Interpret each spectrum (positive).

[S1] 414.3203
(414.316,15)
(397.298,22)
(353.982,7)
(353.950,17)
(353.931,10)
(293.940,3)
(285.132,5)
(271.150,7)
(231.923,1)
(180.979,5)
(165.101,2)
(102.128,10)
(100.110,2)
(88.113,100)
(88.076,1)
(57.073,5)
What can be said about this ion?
Fragments with one fitting formula: 102.128 C6H16N+, 88.113 C5H14N+. Ranked ion formulas (unconfirmed): C23H44NO5+ (46% of fragment height). Elutes at 93 s.

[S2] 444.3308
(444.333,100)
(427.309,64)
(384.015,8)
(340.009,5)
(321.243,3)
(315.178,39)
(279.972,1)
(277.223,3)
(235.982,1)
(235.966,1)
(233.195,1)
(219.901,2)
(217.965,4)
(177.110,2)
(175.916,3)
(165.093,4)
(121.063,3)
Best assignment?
Tentatively CC(C)(C)CC(C)(C)c1ccc(OCCOCCOCCOCCOCCO)cc1 (C24H42O6, [M+NH4]+). This scan alone may not settle the call. Estimated probability 0.70. Elutes at 131 s.
Annotated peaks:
  444.333 precursor
  427.309 C24H43O6+ loss of NH3
  315.178 C16H27O6+
Possible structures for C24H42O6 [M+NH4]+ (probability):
  CC(C)(C)CC(C)(C)c1ccc(OCCOCCOCCOCCOCCO)cc1 0.70
  CCCCCC(C)(C)c1ccc(OCCOCCOCCOCCOCCO)cc1 0.03
  other 0.27

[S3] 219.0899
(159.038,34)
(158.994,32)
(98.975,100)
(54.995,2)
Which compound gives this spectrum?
Reads as metal adduct ion. Estimated probability 0.71. Elutes at 133 s.

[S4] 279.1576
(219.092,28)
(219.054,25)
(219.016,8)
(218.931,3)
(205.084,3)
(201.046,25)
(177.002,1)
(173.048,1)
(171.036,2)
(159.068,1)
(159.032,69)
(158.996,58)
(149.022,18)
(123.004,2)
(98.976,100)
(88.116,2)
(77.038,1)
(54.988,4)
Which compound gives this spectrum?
Probably not a sample metabolite as such: calcium adduct ion, CaC10H27N2O4+. Estimated probability 0.73. Elutes at 158 s.

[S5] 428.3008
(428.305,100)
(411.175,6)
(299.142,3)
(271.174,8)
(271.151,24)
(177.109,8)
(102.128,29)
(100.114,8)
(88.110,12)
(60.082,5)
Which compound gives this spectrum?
Fragments with one fitting formula: 102.128 C6H16N+, 60.082 C3H10N+. Elutes at 148 s.

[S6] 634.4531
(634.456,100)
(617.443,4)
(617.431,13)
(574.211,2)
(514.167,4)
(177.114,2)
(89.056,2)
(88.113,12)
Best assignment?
Ion formula probably C33H64NO10+. This scan alone may not settle the call. Estimated probability 0.88. Elutes at 87 s.
Annotated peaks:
  634.456 precursor
  617.431 C33H61O10+ loss of NH3

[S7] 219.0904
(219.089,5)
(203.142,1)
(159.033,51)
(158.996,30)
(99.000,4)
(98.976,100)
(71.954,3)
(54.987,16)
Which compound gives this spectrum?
Reads as metal adduct ion. Estimated probability 0.71. Elutes at 161 s.

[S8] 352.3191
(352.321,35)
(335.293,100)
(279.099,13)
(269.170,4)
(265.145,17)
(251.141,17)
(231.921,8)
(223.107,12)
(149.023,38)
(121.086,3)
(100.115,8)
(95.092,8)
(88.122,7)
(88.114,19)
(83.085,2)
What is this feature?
Ion formula probably C22H42NO2+. This scan alone may not settle the call. Elutes at 125 s.

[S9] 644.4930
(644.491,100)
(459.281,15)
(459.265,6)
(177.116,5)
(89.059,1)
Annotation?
Ion formula probably C32H70NO11+. Estimated probability 0.81. Elutes at 87 s.
Annotated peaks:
  644.491 precursor
  459.281 C20H43O11+
  89.059 C4H9O2+

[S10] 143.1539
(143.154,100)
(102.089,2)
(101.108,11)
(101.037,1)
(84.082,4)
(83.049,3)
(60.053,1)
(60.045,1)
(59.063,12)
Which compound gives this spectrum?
Ion formula probably C8H19N2+. Another ion of the same compound would help confirm this. Elutes at 130 s.

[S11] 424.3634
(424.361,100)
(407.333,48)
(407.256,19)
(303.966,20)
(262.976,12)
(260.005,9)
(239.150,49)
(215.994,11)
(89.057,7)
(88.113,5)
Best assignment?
Ion formula probably C22H50NO6+. This scan alone may not settle the call. Elutes at 144 s.

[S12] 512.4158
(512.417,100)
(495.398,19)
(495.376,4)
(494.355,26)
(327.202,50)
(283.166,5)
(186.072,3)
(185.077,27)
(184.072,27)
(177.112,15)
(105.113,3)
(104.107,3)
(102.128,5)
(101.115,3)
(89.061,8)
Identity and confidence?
Fragments with one fitting formula: 105.113 C3H13N4+, 104.107 C5H14NO+, 102.128 C6H16N+, 89.061 C4H9O2+. Commonly read as 89.061 (polyethylene glycol unit), though other structures fit. Elutes at 132 s.

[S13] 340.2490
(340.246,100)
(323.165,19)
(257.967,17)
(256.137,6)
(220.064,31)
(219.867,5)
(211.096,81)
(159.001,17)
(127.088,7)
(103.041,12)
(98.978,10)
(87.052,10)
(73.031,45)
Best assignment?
Ion formula C19H34NO4+; adduct and structure open. This scan alone may not settle the call. Elutes at 158 s.

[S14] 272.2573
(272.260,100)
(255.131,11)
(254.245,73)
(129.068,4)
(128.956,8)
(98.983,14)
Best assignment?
Ion formula C16H34NO2+; adduct and structure open. Elutes at 111 s.

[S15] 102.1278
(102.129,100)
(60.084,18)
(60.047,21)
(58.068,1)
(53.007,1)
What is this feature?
Ion formula probably C6H16N+. Elutes at 132 s.

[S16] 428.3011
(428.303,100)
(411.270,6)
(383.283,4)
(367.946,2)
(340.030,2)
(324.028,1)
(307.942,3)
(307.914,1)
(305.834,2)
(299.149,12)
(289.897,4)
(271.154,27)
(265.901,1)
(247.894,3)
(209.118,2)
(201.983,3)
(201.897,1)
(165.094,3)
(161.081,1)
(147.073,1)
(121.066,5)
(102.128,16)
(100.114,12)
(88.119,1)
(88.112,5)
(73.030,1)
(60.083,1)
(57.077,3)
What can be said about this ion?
Ion formula probably C23H42NO6+. This scan alone may not settle the call. Estimated probability 0.53. Elutes at 89 s.
Annotated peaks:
  428.303 precursor
  299.149 C15H23O6+
  271.154 C14H23O5+
  209.118 C12H17O3+
  121.066 C8H9O+
  102.128 C6H16N+
  88.112 C5H14N+

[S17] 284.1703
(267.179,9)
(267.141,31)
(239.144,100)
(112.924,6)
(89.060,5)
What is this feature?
Ion formula probably C11H26NO7+. This scan alone may not settle the call. Elutes at 137 s.

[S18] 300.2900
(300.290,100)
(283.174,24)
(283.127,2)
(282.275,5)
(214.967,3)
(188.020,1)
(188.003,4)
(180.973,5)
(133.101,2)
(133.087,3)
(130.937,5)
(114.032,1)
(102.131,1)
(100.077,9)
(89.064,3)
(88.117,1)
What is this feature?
Ion formula probably C18H38NO2+. Elutes at 98 s.

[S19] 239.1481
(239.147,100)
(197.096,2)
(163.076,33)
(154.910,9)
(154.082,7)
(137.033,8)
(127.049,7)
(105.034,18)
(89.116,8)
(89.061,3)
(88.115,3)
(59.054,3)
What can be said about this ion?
Ion formula probably C10H23O6+. This spectrum alone may not be enough to confirm it. Elutes at 136 s.

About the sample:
Material: lipid standards
Method: QTOF positive mode
Run type: standard
Study: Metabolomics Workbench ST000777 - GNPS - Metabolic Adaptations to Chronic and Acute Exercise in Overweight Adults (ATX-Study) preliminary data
Keywords: Metabolomics Workbench, ST000777, MS analysis
Accession: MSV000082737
